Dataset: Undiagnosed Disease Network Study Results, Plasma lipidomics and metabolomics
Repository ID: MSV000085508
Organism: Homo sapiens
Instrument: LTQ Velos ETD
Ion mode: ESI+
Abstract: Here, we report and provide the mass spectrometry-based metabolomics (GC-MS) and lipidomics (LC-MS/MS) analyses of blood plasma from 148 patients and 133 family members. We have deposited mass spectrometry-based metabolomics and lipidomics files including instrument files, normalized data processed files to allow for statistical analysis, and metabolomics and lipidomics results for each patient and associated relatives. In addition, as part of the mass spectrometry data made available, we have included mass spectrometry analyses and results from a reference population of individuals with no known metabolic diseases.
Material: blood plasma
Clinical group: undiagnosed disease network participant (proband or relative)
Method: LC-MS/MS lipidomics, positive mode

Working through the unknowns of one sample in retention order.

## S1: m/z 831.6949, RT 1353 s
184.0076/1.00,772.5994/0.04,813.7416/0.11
C47H96N2O7P+; most likely C47H95N2O7P as [M+H]+. No structure assigned. A better scan would help confirm this.

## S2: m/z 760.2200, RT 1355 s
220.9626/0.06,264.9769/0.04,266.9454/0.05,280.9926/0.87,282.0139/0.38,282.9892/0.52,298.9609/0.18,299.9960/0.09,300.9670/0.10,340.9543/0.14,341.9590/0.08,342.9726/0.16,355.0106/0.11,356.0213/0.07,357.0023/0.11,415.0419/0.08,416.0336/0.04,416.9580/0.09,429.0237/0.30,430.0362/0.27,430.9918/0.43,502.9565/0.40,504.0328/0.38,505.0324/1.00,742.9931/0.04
Reads as siloxane background ion. A better scan would help confirm this.

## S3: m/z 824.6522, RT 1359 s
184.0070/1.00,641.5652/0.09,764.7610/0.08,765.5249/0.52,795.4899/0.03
Ion formula probably C48H91NO7P+. A better scan would help confirm this.

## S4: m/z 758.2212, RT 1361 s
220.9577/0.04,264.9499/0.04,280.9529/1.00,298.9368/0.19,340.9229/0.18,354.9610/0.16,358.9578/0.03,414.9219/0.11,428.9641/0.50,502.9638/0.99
Reads as siloxane background ion. A better scan would help confirm this.

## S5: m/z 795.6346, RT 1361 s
146.9820/0.15 = C2H5NaO4P+,612.5701/1.00,613.5743/0.14,736.5622/0.38 = C41H80NNaO6P+ (loss of C3H9N),737.5653/0.06
C44H89N2NaO6P+; most likely C44H89N2O6P as [M+Na]+. No structure assigned.

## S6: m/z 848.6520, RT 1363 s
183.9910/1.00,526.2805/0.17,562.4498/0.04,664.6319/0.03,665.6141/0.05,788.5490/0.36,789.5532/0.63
Ion formula probably C50H91NO7P+. A better scan would help confirm this. Some main peaks are unassigned, so the spectrum may be mixed.

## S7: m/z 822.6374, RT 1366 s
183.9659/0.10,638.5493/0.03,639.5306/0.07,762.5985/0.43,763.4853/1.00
Ion formula probably C48H89NO7P+. A better scan would help confirm this. Some main peaks are unassigned, so the spectrum may be mixed.

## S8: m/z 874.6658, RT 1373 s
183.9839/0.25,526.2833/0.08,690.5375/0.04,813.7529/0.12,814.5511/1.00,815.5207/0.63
Ion formula probably C52H93NO7P+. A better scan would help confirm this. Some main peaks are unassigned, so the spectrum may be mixed.
